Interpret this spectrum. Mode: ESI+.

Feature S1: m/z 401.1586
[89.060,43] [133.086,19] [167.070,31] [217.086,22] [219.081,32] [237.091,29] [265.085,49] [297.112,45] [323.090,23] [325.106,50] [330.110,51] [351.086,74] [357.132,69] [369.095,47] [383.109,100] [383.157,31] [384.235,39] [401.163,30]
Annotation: Tentative composition C22H25O7+. Retention 5.6 min.

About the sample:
Study design: Arabidopsis Col-0 plants were locally inoculated with avirulent or virulent Pseudomonas syringae, or MgCl2 as control, to induce systemic acquired resistance. Metabolomics of local infected leaves and uninfected distal leaves was compared.
Run details: run type: pooled QC
Dataset: MetaboLights MTBLS1550 - GNPS Metabolomics analysis identifies metabolites associated with systemic acquired resistance in Arabidopsis
Accession: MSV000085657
